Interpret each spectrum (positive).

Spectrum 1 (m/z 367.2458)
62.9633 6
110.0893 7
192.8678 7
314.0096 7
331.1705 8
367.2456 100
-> Ion formula C19H36NaO5+; adduct and structure open. Another ion of the same compound would help confirm this. Elutes at 3.4 min.

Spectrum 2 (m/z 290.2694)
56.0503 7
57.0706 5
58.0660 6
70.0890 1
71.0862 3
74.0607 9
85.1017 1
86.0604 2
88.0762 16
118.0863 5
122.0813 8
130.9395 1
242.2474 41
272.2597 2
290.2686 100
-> C16H36NO3+; most likely C16H35NO3 as [M+H]+. No structure assigned. Elutes at 3.4 min.
Structure candidates for C16H35NO3 [M+H]+, most likely first: N,N-bis(2-hydroxyethyl)dodecan-1-amine oxide, CCCCCCCCCCCC[N+]([O-])(CCO)CCO 0.49; not listed 0.51
Assigned peaks: 56.0503 C3H6N+; 57.0706 C4H9+; 58.0660 C3H8N+; 71.0862 C5H11+; 74.0607 C3H8NO+; 86.0604 C4H8NO+; 88.0762 C4H10NO+; 118.0863 C5H12NO2+; 122.0813 C4H12NO3+; 242.2474 C15H32NO+ (CH4O2 lost); 272.2597 C16H34NO2+ (H2O lost); 290.2686 C16H36NO3+ precursor

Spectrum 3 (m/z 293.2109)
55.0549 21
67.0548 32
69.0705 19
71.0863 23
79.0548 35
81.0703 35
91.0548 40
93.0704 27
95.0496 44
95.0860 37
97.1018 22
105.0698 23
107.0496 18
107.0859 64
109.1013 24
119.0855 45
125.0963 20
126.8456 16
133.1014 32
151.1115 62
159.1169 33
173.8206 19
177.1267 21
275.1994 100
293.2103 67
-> Ion formula C18H29O3+; adduct and structure open. Elutes at 3.5 min.
Assigned peaks: 55.0549 C4H7+; 67.0548 C5H7+; 69.0705 C5H9+; 71.0863 C5H11+; 79.0548 C6H7+; 81.0703 C6H9+; 91.0548 C7H7+; 93.0704 C7H9+; 95.0496 C6H7O+; 95.0860 C7H11+; 97.1018 C7H13+; 105.0698 C8H9+; 107.0496 C7H7O+; 107.0859 C8H11+; 109.1013 C8H13+; 119.0855 C9H11+; 125.0963 C8H13O+; 133.1014 C10H13+; 151.1115 C10H15O+; 159.1169 C12H15+; 177.1267 C12H17O+; 293.2103 C18H29O3+ precursor

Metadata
Organism or sample type: Solanum tuberosum
Mass spectrometer: Orbitrap
Extract: methanol with 1% acetic acid
Material: tuber skin (periderm)
